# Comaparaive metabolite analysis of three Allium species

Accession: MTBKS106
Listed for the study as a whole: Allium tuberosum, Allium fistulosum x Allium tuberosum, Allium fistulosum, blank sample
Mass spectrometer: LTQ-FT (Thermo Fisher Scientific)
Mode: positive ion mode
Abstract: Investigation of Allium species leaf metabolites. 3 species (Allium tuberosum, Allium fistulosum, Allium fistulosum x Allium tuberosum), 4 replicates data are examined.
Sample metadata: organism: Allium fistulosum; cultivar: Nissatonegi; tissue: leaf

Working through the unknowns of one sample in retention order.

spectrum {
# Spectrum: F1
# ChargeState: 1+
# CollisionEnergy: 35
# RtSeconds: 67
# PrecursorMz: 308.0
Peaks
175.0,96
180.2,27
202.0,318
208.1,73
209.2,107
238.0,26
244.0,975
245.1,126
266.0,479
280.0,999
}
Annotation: Likely inorganic or metal-containing ion. This scan alone may not settle the call. Confidence 0.78.

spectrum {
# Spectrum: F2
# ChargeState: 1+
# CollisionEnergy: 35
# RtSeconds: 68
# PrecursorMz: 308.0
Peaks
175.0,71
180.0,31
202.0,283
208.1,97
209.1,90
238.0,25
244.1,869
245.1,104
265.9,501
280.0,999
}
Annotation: Likely inorganic or metal-containing ion. This scan alone may not settle the call. Confidence 0.78.

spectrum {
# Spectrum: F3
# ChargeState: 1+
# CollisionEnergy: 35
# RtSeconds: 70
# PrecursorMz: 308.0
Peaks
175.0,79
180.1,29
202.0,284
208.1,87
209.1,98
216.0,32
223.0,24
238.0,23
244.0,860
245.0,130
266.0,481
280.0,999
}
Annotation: Likely inorganic or metal-containing ion. This scan alone may not settle the call. Confidence 0.78.

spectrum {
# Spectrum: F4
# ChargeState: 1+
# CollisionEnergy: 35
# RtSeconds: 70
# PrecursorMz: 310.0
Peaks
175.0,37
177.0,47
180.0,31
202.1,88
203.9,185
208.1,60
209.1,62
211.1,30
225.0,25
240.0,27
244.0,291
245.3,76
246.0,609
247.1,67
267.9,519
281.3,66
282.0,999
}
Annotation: Likely inorganic or metal-containing ion. This scan alone may not settle the call. Confidence 0.78.

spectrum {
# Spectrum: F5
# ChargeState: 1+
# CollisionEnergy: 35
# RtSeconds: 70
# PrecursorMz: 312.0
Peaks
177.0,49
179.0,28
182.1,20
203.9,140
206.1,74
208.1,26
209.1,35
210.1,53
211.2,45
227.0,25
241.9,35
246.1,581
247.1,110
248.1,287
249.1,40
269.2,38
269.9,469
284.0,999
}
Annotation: Likely inorganic or metal-containing ion. This scan alone may not settle the call. Confidence 0.78.

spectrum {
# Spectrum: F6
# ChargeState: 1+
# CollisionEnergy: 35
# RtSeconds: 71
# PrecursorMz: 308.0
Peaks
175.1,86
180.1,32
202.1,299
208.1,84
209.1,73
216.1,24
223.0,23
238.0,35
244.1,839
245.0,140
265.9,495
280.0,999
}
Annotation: Likely inorganic or metal-containing ion. This scan alone may not settle the call. Confidence 0.78.

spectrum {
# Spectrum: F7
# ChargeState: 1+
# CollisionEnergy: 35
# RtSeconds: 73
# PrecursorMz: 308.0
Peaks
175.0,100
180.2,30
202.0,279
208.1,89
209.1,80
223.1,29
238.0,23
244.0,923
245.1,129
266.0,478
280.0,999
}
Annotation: Likely inorganic or metal-containing ion. This scan alone may not settle the call. Confidence 0.78.

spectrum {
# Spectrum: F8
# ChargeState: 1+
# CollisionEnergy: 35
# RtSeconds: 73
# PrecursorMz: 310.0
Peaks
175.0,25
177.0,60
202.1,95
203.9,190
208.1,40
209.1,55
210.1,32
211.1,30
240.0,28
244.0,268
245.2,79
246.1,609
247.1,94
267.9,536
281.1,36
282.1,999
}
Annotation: Likely inorganic or metal-containing ion. This scan alone may not settle the call. Confidence 0.78.

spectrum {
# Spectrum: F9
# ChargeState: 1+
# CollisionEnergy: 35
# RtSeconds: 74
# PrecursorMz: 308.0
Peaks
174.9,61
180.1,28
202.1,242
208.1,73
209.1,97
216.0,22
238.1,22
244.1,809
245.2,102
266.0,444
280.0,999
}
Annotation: Likely inorganic or metal-containing ion. This scan alone may not settle the call. Confidence 0.78.

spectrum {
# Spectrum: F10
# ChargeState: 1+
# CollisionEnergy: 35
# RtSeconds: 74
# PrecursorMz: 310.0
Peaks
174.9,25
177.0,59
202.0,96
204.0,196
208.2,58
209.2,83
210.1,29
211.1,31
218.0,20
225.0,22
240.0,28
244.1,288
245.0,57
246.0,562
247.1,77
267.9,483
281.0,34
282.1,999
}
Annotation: Likely inorganic or metal-containing ion. This scan alone may not settle the call. Confidence 0.78.

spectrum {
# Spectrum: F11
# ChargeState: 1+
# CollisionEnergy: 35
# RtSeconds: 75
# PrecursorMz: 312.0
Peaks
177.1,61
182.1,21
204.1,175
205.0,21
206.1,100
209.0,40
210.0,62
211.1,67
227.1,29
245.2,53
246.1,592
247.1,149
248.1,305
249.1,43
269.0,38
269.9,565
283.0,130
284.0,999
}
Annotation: Likely inorganic or metal-containing ion. This scan alone may not settle the call. Confidence 0.78.

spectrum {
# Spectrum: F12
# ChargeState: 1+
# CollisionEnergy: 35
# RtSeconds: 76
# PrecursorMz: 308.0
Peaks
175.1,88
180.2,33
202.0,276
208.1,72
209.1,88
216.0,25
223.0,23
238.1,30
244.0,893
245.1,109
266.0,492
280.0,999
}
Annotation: Likely inorganic or metal-containing ion. This scan alone may not settle the call. Confidence 0.78.

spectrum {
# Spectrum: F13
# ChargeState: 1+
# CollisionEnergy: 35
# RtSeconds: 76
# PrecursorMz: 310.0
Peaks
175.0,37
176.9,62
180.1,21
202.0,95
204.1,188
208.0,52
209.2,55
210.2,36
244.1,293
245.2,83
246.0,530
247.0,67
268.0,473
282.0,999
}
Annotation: Likely inorganic or metal-containing ion. This scan alone may not settle the call. Confidence 0.78.

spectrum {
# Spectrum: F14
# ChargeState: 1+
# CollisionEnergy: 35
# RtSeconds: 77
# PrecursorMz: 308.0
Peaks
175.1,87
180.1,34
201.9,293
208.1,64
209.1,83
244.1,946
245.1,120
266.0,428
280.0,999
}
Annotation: Likely inorganic or metal-containing ion. This scan alone may not settle the call. Confidence 0.78.

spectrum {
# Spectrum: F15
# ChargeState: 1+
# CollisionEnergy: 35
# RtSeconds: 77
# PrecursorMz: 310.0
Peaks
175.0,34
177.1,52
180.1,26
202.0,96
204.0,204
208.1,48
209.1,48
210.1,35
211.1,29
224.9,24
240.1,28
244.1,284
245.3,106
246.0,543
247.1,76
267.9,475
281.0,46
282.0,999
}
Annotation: Likely inorganic or metal-containing ion. This scan alone may not settle the call. Confidence 0.78.
